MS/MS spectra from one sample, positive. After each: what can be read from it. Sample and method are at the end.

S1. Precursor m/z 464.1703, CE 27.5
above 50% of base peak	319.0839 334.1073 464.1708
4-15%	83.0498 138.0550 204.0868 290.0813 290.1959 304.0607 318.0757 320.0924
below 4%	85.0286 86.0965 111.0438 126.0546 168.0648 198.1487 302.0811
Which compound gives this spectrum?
Tentative formulas, best first: C26H26NO7+ (score 0.88, explains 90%). If right, neutral C26H25NO7, [M+H]+. Under C26H26NO7+: assigned ions: 334.1073 C20H16NO4+, 320.0924 C19H14NO4+, 318.0757 C19H12NO4+, 304.0607 C18H10NO4+, 290.0813 C18H12NO3+, 204.0868 C8H14NO5+, 138.0550 C7H8NO2+, 83.0498 C5H7O+. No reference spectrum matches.

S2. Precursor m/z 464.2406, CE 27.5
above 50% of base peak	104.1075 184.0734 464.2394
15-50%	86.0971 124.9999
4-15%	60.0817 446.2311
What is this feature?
Tentative formulas, best first: C21H39NO8P+ (score 0.82, explains 87%); C26H35NNaO5+ (score 0.12, explains 87%). If right, neutral C21H38NO8P, [M+H]+. Under C21H39NO8P+: fragments: 446.2311 C21H37NO7P+, 184.0734 C5H15NO4P+, 124.9999 C2H6O4P+, 104.1075 C5H14NO+, 86.0971 C5H12N+, 60.0817 C3H10N+. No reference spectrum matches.

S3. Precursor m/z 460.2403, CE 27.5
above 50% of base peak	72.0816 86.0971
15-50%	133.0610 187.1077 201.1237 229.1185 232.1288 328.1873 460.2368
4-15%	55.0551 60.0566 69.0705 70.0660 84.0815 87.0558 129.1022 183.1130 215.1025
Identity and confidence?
Tentative composition C19H34N5O8+. The call may need more than this one scan.
Peak assignments: 460.2368 precursor; 328.1873 C15H26N3O5+; 232.1288 C9H18N3O4+; 229.1185 C10H17N2O4+; 215.1025 C9H15N2O4+; 201.1237 C9H17N2O3+; 187.1077 C8H15N2O3+; 183.1130 C9H15N2O2+; 133.0610 C4H9N2O3+; 129.1022 C6H13N2O+; 87.0558 C3H7N2O+; 86.0971 C5H12N+; 84.0815 C5H10N+; 72.0816 C4H10N+; 70.0660 C4H8N+; 69.0705 C5H9+; 55.0551 C4H7+

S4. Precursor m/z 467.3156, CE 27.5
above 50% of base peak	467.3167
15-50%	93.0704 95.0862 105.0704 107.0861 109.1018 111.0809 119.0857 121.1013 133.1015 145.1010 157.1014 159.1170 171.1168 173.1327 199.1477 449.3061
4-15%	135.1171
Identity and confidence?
Mass differences fit H2O to 449.3061. Small ions: 173.1327 C13H17+, 171.1168 C13H15+, 159.1170 C12H15+, 157.1014 C12H13+, 145.1010 C11H13+, 135.1171 C10H15+, 133.1015 C10H13+, 121.1013 C9H13+, 119.0857 C9H11+, 111.0809 C7H11O+, 109.1018 C8H13+, 107.0861 C8H11+, 105.0704 C8H9+, 95.0862 C7H11+, 93.0704 C7H9+. Formula: undetermined. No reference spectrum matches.

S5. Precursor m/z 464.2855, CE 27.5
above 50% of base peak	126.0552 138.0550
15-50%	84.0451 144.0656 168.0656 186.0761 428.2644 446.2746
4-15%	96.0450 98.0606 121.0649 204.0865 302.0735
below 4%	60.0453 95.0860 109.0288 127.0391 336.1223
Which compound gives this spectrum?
Mass differences fit H2O to 446.2746, 2 H2O to 428.2644. Small ions: 168.0656 C8H10NO3+, 144.0656 C6H10NO3+, 138.0550 C7H8NO2+, 126.0552 C6H8NO2+, 98.0606 C5H8NO+, 96.0450 C5H6NO+, 84.0451 C4H6NO+. Formula: undetermined. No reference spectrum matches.

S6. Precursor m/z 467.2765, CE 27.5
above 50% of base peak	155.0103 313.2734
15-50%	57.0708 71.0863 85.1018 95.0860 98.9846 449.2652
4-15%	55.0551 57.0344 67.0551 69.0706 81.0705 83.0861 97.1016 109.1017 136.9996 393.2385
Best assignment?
Tentative composition C22H44O8P+. Class: Glycerophospholipids.
Peak assignments: 313.2734 C19H37O3+; 155.0103 C3H8O5P+; 136.9996 C3H6O4P+; 109.1017 C8H13+; 98.9846 H4O4P+; 97.1016 C7H13+; 95.0860 C7H11+; 85.1018 C6H13+; 83.0861 C6H11+; 81.0705 C6H9+; 71.0863 C5H11+; 69.0706 C5H9+; 67.0551 C5H7+; 57.0708 C4H9+; 57.0344 C3H5O+; 55.0551 C4H7+

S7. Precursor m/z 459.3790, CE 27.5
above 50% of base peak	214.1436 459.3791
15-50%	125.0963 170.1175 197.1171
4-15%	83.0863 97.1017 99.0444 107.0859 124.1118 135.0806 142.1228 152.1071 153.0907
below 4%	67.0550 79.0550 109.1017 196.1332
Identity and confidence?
Tentative formulas, best first: C25H51N2O5+ (score 0.76, explains 81%). Under C25H51N2O5+: fragment formulas: 214.1436 C11H20NO3+, 197.1171 C11H17O3+, 170.1175 C9H16NO2+, 153.0907 C9H13O2+, 152.1071 C9H14NO+, 142.1228 C8H16NO+, 135.0806 C9H11O+, 125.0963 C8H13O+, 124.1118 C8H14N+, 107.0859 C8H11+, 99.0444 C5H7O2+, 97.1017 C7H13+, 83.0863 C6H11+. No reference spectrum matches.

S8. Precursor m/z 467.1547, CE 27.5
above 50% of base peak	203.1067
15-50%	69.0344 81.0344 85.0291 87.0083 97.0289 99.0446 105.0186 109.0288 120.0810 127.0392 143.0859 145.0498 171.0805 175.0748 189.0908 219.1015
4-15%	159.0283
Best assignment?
Small ions: 145.0498 C6H9O4+, 143.0859 C11H11+, 127.0392 C6H7O3+, 120.0810 C8H10N+, 109.0288 C6H5O2+, 105.0186 C3H5O4+, 99.0446 C5H7O2+, 97.0289 C5H5O2+, 87.0083 C3H3O3+, 85.0291 C4H5O2+. Formula: undetermined. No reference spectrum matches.

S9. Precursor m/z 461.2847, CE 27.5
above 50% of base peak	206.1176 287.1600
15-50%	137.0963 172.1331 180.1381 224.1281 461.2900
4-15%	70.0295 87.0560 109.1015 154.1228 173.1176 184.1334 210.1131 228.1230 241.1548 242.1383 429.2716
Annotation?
Small ions: 154.1228 C9H16NO+, 137.0963 C9H13O+, 109.1015 C8H13+, 87.0560 C3H7N2O+. Tentative formulas, best first: C22H41N2O8+ (score 0.12, explains 93%). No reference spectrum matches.

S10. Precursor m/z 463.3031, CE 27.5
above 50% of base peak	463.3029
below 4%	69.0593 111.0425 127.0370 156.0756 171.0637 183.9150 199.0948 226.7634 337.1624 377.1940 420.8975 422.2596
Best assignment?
C25H44NaO6+; most likely C25H44O6 as [M+Na]+. No structure assigned.
Candidates for C25H44O6 [M+Na]+, with the chance of each: CCCCCCC(C)(C)c1ccc(OCCOCCOCCOCCOCCO)cc1 0.23; CCC(C)(C)CC(C)(C)c1ccc(OCCOCCOCCOCCOCCO)cc1 (in silico) 0.03; none of these 0.74
Peak assignments: 463.3029 precursor; 377.1940 C19H30NaO6+; 337.1624 C16H26NaO6+; 199.0948 C8H16NaO4+; 171.0637 C6H12NaO4+; 127.0370 C4H8NaO3+; 111.0425 C4H8NaO2+

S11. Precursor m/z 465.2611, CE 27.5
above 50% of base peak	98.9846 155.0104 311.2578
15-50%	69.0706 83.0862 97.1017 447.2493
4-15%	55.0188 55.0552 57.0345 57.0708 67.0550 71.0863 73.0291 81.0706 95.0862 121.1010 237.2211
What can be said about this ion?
Tentatively the lipid LPG 16:1 (C22H43O9P, [M+H-H2O]+).
Peak assignments: 311.2578 C19H35O3+; 237.2211 C16H29O+; 155.0104 C3H8O5P+; 121.1010 C9H13+; 98.9846 H4O4P+; 97.1017 C7H13+; 95.0862 C7H11+; 83.0862 C6H11+; 81.0706 C6H9+; 73.0291 C3H5O2+; 71.0863 C5H11+; 69.0706 C5H9+; 67.0550 C5H7+; 57.0708 C4H9+; 57.0345 C3H5O+; 55.0552 C4H7+; 55.0188 C3H3O+

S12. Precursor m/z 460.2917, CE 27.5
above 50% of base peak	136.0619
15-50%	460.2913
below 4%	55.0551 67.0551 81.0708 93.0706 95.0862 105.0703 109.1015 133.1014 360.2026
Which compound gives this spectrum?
Small ions: 136.0619 C5H6N5+. Tentative formulas, best first: C24H38N5O4+ (score 0.24, explains 83%). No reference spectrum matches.

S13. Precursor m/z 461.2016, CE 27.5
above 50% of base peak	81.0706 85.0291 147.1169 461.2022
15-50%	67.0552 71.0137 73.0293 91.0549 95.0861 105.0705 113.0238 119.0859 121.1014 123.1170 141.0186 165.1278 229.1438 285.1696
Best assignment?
Tentative composition C21H33O11+.
Peak assignments: 461.2022 precursor; 285.1696 C15H25O5+; 229.1438 C12H21O4+; 165.1278 C11H17O+; 147.1169 C11H15+; 141.0186 C6H5O4+; 123.1170 C9H15+; 121.1014 C9H13+; 119.0859 C9H11+; 113.0238 C5H5O3+; 105.0705 C8H9+; 95.0861 C7H11+; 91.0549 C7H7+; 85.0291 C4H5O2+; 81.0706 C6H9+; 73.0293 C3H5O2+; 71.0137 C3H3O2+; 67.0552 C5H7+

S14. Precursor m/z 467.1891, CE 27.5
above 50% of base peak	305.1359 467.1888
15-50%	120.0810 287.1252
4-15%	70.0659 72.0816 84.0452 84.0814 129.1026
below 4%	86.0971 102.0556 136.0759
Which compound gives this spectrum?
Mass differences fit C6H10O5 to 305.1359, C6H12O6 to 287.1252. Small ions: 136.0759 C8H10NO+, 129.1026 C6H13N2O+, 120.0810 C8H10N+, 86.0971 C5H12N+, 84.0814 C5H10N+. Formula: undetermined. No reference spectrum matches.

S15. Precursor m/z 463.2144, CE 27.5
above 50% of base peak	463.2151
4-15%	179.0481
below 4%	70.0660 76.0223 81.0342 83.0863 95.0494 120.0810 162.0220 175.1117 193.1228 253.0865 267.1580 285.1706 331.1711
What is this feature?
Small ions: 120.0810 C8H10N+, 95.0494 C6H7O+. Formula: undetermined. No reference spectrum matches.

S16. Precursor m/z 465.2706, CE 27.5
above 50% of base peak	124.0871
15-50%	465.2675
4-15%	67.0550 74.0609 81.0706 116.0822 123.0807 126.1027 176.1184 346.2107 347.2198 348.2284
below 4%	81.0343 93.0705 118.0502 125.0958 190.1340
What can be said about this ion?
Tentative composition C23H37N4O6+.
Candidates for C23H36N4O6 [M+H]+, with the chance of each: CCC1NC(=O)C(CC(C)C)OC(=O)C(CC(C)C)OC(=O)C(Cc2cnc[nH]2)N(C)C1=O (in silico) 0.10; none of these 0.90
Peak assignments: 465.2675 precursor; 348.2284 C19H30N3O3+; 176.1184 C10H14N3+; 126.1027 C6H12N3+; 124.0871 C6H10N3+; 123.0807 C8H11O+; 116.0822 C4H10N3O+; 81.0706 C6H9+; 74.0609 C3H8NO+; 67.0550 C5H7+

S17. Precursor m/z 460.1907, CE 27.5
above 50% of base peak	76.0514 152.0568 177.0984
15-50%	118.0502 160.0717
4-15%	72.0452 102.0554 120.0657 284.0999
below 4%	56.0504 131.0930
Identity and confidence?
Small ions: 118.0502 C4H8NO3+, 102.0554 C4H8NO2+. Formula: undetermined. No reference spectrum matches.

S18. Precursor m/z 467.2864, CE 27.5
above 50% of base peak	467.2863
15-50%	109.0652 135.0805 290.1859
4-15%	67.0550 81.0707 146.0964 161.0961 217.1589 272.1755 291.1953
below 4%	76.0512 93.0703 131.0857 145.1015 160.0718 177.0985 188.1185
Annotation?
Small ions: 146.0964 C10H12N+, 145.1015 C11H13+, 135.0805 C9H11O+, 131.0857 C10H11+, 109.0652 C7H9O+, 93.0703 C7H9+. Tentative formulas, best first: C23H39N4O6+ (score 0.25, explains 91%). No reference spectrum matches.

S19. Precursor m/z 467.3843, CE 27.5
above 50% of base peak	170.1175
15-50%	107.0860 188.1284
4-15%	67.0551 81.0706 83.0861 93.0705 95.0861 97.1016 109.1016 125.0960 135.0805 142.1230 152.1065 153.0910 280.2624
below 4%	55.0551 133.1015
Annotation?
Tentative composition C27H51N2O4+.
Peak assignments: 188.1284 C9H18NO3+; 170.1175 C9H16NO2+; 153.0910 C9H13O2+; 152.1065 C9H14NO+; 142.1230 C8H16NO+; 135.0805 C9H11O+; 125.0960 C8H13O+; 109.1016 C8H13+; 107.0860 C8H11+; 97.1016 C7H13+; 95.0861 C7H11+; 93.0705 C7H9+; 83.0861 C6H11+; 81.0706 C6H9+; 67.0551 C5H7+

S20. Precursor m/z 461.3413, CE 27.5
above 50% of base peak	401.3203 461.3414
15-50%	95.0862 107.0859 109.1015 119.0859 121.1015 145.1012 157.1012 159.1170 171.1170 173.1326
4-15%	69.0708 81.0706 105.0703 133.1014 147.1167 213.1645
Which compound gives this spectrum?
Tentative composition C32H45O2+.
Peak assignments: 461.3414 precursor; 401.3203 C30H41+; 213.1645 C16H21+; 173.1326 C13H17+; 171.1170 C13H15+; 159.1170 C12H15+; 157.1012 C12H13+; 147.1167 C11H15+; 145.1012 C11H13+; 133.1014 C10H13+; 121.1015 C9H13+; 119.0859 C9H11+; 109.1015 C8H13+; 107.0859 C8H11+; 105.0703 C8H9+; 95.0862 C7H11+; 81.0706 C6H9+; 69.0708 C5H9+

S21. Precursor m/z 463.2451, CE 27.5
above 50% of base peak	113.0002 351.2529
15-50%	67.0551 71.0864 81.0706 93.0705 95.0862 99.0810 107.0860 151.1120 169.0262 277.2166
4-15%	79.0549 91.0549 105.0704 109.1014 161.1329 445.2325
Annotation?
Tentative formulas, best first: C22H40O8P+ (score 0.83, explains 80%); C27H36NaO5+ (score 0.11, explains 80%). If right, neutral C22H39O8P, [M+H]+. Under C22H40O8P+: fragment formulas: 351.2529 C21H35O4+, 277.2166 C18H29O2+, 169.0262 C4H10O5P+, 161.1329 C12H17+, 151.1120 C10H15O+, 113.0002 CH6O4P+, 109.1014 C8H13+, 107.0860 C8H11+, 105.0704 C8H9+, 99.0810 C6H11O+, 95.0862 C7H11+, 93.0705 C7H9+, 91.0549 C7H7+, 81.0706 C6H9+, 79.0549 C6H7+, 71.0864 C5H11+, 67.0551 C5H7+. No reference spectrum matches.

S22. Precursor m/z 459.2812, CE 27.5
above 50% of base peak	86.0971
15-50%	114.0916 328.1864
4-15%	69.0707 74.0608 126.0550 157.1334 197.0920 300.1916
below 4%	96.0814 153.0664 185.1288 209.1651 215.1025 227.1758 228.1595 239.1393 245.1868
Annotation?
C21H39N4O7+; most likely C21H38N4O7 as [M+H]+. No structure assigned. Class: Carboxylic acids and derivatives.
Peak assignments: 328.1864 C15H26N3O5+; 300.1916 C14H26N3O4+; 197.0920 C9H13N2O3+; 157.1334 C8H17N2O+; 126.0550 C6H8NO2+; 114.0916 C6H12NO+; 86.0971 C5H12N+; 74.0608 C3H8NO+; 69.0707 C5H9+

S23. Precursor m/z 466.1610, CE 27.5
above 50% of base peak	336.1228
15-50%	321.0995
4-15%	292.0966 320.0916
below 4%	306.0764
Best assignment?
Tentative formulas, best first: C24H24N3O7+ (score 0.80, explains 95%). If right, neutral C24H23N3O7, [M+H]+. Under C24H24N3O7+: peaks explained: 336.1228 C20H18NO4+, 320.0916 C19H14NO4+, 292.0966 C18H14NO3+. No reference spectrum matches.

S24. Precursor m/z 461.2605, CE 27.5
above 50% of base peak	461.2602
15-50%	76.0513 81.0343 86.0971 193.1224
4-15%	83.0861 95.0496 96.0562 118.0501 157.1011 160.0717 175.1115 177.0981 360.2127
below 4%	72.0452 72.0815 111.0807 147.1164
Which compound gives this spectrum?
Small ions: 157.1011 C12H13+, 118.0501 C4H8NO3+, 111.0807 C7H11O+, 96.0562 C4H6N3+, 95.0496 C6H7O+, 86.0971 C5H12N+, 83.0861 C6H11+. Formula: undetermined. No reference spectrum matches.

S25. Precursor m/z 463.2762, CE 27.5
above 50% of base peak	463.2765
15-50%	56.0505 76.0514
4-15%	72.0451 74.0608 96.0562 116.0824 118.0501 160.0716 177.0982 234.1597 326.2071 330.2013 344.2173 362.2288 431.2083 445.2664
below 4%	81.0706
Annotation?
C20H39N4O8+; most likely C20H38N4O8 as [M+H]+. No structure assigned.
Peak assignments: 463.2765 precursor; 445.2664 C20H37N4O7+; 362.2288 C16H32N3O6+; 326.2071 C16H28N3O4+; 234.1597 C13H20N3O+; 177.0982 C5H13N4O3+; 160.0716 C5H10N3O3+; 118.0501 C4H8NO3+; 116.0824 C4H10N3O+; 96.0562 C4H6N3+; 81.0706 C6H9+; 74.0608 C3H8NO+; 72.0451 C3H6NO+; 56.0505 C3H6N+

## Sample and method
Species named by the depositors: Astragalus membranaceus
MS platform: Q Exactive
Title: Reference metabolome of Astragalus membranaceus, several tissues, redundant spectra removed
